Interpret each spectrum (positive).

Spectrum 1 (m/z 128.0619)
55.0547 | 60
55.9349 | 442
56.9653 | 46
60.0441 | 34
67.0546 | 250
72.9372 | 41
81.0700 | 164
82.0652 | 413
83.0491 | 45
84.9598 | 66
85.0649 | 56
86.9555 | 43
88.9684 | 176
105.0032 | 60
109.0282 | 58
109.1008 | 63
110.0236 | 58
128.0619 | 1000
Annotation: Reads as inorganic or metal-containing ion. This scan alone may not settle the call. (p = 0.78). Eluted at 179 s.

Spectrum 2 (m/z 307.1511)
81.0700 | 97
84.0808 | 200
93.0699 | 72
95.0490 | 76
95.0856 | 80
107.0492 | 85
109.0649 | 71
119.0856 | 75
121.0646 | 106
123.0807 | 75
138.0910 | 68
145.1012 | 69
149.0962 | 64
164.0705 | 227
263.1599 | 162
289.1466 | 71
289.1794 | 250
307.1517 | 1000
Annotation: By mass alone: 149.0962 C10H13O+, 145.1012 C11H13+, 123.0807 C8H11O+, 121.0646 C8H9O+, 119.0856 C9H11+, 109.0649 C7H9O+, 107.0492 C7H7O+, 95.0856 C7H11+, 95.0490 C6H7O+, 93.0699 C7H9+, 84.0808 C5H10N+, 81.0700 C6H9+. Possible markers: 84.0808 (lysine or pipecolate immonium). Eluted at 179 s.

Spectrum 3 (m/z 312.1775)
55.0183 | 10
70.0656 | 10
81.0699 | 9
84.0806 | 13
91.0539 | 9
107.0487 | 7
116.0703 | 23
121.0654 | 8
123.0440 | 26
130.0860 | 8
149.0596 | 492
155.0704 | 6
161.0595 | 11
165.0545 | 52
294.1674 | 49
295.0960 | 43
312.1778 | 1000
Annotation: Tentative composition C14H27NNaO5+. Another ion of the same compound would help confirm this. (p = 0.67). Eluted at 180 s.
Peak assignments: 116.0703 C5H10NO2+; 123.0440 C7H7O2+; 149.0596 C9H9O2+; 165.0545 C9H9O3+; 294.1674 C14H25NNaO4+ (H2O lost); 312.1778 precursor

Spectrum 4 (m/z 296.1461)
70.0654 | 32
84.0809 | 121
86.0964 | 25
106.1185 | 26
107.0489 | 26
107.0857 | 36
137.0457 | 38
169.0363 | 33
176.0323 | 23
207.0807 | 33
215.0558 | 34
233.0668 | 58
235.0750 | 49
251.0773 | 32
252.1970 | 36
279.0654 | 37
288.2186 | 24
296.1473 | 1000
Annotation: Tentative composition C19H22NS+. This scan alone may not settle the call. Eluted at 180 s.

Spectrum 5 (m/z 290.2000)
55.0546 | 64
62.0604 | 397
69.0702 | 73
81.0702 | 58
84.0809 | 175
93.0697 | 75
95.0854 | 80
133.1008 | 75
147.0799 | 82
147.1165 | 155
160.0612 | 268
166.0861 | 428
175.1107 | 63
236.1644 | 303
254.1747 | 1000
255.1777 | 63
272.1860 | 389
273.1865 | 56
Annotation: By mass alone: 95.0854 C7H11+, 84.0809 C5H10N+, 81.0702 C6H9+, 69.0702 C5H9+, 62.0604 C2H8NO+, 55.0546 C4H7+. Possible markers: 84.0809 (lysine or pipecolate immonium). Eluted at 180 s.

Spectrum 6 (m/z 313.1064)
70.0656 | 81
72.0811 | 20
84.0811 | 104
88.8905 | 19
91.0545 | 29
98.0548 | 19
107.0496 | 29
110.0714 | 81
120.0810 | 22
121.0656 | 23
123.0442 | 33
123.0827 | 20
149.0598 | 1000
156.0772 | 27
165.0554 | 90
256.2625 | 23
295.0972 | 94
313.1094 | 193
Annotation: By mass alone: 110.0714 C5H8N3+, 84.0811 C5H10N+, 70.0656 C4H8N+. Eluted at 182 s.

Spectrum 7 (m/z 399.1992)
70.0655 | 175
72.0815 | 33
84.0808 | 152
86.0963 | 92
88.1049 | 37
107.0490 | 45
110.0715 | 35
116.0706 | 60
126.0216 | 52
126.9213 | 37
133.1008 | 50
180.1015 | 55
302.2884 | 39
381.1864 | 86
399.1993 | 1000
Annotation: By mass alone: 133.1008 C10H13+, 116.0706 C5H10NO2+, 107.0490 C7H7O+, 86.0963 C5H12N+, 84.0808 C5H10N+, 70.0655 C4H8N+. Possible markers: 86.0963 (leucine or isoleucine immonium), 84.0808 (lysine or pipecolate immonium), 70.0655 (proline immonium). Eluted at 182 s.

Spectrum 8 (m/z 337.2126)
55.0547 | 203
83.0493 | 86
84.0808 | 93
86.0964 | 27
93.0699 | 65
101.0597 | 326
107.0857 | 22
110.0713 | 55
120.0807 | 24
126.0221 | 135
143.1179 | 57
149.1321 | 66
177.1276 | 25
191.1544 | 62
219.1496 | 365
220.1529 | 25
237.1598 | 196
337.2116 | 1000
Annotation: Tentative composition C18H29N2O4+. This scan alone may not settle the call. (p = 0.71). Eluted at 182 s.
Peak assignments: 55.0547 C4H7+; 83.0493 C5H7O+; 84.0808 C5H10N+; 86.0964 C5H12N+; 93.0699 C7H9+; 101.0597 C5H9O2+; 107.0857 C8H11+; 120.0807 C8H10N+; 143.1179 C7H15N2O+; 149.1321 C11H17+; 177.1276 C12H17O+; 191.1544 C12H19N2+; 219.1496 C13H19N2O+; 237.1598 C13H21N2O2+; 337.2116 precursor

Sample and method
Species: Mus musculus
MS platform: Q Exactive
Sample metadata: latitude and longitude as deposited: 42.06 N, 87.67 W; time: necropsy; sleep: ad libitum; treatment: BBS (control); extract: methanol-water (1:1); material: stool; strain: C57BL/6N; method: C18 reverse phase, positive mode, Q Exactive
Data set: ONR Primary - Stool
Keywords: sleep, GNPS, ONR, Stool, Metabolomics
